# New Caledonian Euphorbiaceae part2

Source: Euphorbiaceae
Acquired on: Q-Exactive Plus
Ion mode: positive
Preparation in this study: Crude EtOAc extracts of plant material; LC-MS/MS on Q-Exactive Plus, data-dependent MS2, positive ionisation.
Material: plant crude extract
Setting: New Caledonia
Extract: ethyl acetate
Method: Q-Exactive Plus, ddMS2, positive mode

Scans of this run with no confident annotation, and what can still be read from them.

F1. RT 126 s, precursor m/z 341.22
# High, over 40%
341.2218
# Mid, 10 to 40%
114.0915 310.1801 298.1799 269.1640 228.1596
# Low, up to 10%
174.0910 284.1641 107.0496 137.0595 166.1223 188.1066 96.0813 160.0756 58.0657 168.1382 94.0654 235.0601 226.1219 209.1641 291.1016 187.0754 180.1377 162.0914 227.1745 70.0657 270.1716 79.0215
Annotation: Low-mass fragments fit 168.1382 C10H18NO+, 160.0756 C10H10NO+, 114.0915 C6H12NO+, 107.0496 C7H7O+, 96.0813 C6H10N+, 94.0654 C6H8N+, 70.0657 C4H8N+, 58.0657 C3H8N+. No formula scored well. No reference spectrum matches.

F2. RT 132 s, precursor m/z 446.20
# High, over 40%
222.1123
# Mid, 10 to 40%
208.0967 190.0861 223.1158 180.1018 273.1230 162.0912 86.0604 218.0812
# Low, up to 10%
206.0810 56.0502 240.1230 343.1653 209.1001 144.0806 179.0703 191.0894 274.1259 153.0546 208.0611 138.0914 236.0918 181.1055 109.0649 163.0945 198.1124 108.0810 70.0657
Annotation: Ion C23H29N2O7+, likely [M+H]+ of C23H28N2O7; structure open. What was isolated is the M+1 isotope of that ion.

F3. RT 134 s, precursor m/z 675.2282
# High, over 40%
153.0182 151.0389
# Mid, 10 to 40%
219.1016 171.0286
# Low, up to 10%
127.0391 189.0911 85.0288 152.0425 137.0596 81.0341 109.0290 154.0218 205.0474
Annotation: Low-mass fragments fit 151.0389 C8H7O3+, 127.0391 C6H7O3+, 85.0288 C4H5O2+. No formula scored well. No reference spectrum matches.

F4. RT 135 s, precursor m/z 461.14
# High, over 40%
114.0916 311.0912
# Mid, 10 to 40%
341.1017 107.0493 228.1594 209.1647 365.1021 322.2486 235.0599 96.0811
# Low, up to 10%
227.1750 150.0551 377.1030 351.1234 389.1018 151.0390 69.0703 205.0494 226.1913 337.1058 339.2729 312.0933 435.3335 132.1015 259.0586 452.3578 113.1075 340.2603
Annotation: Reads as metal adduct ion.

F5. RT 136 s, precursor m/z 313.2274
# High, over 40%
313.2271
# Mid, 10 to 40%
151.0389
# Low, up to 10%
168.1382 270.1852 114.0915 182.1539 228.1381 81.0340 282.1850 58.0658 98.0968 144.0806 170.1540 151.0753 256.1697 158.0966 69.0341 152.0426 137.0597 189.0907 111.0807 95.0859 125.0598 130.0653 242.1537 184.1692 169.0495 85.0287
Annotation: Low-mass fragments fit 168.1382 C10H18NO+, 158.0966 C11H12N+, 144.0806 C10H10N+, 130.0653 C9H8N+, 114.0915 C6H12NO+, 111.0807 C7H11O+, 98.0968 C6H12N+, 95.0859 C7H11+, 81.0340 C5H5O+, 69.0341 C4H5O+, 58.0658 C3H8N+. No formula scored well. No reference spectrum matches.

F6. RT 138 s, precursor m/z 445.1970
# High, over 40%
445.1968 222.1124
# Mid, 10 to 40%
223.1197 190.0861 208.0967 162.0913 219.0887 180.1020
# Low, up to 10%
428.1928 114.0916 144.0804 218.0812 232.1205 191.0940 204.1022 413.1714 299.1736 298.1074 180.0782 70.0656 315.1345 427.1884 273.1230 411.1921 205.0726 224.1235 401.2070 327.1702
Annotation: Low-mass fragments fit 162.0913 C10H12NO+, 114.0916 C6H12NO+. No formula scored well. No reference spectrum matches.

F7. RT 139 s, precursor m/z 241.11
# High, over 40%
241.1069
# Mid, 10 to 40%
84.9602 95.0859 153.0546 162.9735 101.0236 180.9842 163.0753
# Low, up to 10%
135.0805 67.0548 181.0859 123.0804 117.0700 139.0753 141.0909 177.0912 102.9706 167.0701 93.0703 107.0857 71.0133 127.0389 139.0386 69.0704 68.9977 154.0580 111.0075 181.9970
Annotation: Low-mass fragments fit 135.0805 C9H11O+, 123.0804 C8H11O+, 117.0700 C9H9+, 107.0857 C8H11+, 95.0859 C7H11+, 93.0703 C7H9+, 69.0704 C5H9+, 67.0548 C5H7+. No formula scored well. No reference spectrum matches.

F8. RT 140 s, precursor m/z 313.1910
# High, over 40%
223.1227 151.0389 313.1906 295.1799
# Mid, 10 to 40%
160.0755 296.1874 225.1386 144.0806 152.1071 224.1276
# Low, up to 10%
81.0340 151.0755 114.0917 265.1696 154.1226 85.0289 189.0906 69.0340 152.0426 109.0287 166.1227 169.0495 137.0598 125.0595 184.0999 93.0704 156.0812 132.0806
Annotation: Low-mass fragments fit 160.0755 C10H10NO+, 154.1226 C9H16NO+, 152.1071 C9H14NO+, 144.0806 C10H10N+, 114.0917 C6H12NO+, 85.0289 C4H5O2+, 81.0340 C5H5O+. No formula scored well. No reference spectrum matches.

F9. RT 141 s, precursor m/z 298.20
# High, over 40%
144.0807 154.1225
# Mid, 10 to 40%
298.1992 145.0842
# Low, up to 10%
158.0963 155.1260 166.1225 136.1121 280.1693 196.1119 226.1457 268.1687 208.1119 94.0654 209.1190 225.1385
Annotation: Ion C19H25N2O+, likely [M+H]+ of C19H24N2O; structure open. What was isolated is the M+1 isotope of that ion.

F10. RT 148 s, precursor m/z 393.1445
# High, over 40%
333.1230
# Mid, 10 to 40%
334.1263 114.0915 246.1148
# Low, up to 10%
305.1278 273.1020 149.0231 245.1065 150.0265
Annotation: Low-mass fragments fit 114.0915 C6H12NO+. No formula scored well. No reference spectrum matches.

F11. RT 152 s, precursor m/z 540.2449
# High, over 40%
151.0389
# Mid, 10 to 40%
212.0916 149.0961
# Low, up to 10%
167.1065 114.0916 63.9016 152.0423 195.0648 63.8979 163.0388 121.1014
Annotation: Low-mass fragments fit 151.0389 C8H7O3+, 149.0961 C10H13O+, 114.0916 C6H12NO+. No formula scored well. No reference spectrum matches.

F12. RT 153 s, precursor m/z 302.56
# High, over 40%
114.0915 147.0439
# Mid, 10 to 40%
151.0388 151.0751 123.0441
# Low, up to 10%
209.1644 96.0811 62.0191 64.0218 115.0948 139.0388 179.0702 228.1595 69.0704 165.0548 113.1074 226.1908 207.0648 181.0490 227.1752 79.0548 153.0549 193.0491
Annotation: Low-mass fragments fit 96.0811 C6H10N+. No formula scored well. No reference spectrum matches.

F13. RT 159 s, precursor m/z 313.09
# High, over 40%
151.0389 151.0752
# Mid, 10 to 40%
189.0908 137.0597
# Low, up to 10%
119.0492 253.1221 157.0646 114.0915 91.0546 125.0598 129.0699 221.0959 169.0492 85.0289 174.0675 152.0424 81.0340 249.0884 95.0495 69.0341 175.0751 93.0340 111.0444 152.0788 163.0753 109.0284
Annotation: Low-mass fragments fit 151.0389 C8H7O3+, 129.0699 C10H9+, 125.0598 C7H9O2+, 91.0546 C7H7+, 85.0289 C4H5O2+. No formula scored well. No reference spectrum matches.

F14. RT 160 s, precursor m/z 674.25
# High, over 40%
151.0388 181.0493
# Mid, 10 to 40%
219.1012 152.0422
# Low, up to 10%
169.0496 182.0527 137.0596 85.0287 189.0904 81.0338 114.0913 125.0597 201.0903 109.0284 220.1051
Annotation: Tentative composition C34H41O14+. What was isolated is the M+1 isotope of that ion.

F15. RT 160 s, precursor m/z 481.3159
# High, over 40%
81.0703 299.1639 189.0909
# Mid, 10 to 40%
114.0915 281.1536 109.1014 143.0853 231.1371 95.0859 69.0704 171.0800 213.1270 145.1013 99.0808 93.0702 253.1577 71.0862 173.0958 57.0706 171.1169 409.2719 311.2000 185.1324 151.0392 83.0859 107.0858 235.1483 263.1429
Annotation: Low-mass fragments fit 171.1169 C13H15+, 145.1013 C11H13+, 143.0853 C11H11+, 114.0915 C6H12NO+, 109.1014 C8H13+, 107.0858 C8H11+, 99.0808 C6H11O+, 95.0859 C7H11+, 93.0702 C7H9+, 83.0859 C6H11+, 81.0703 C6H9+, 71.0862 C5H11+, 69.0704 C5H9+. No formula scored well. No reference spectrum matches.
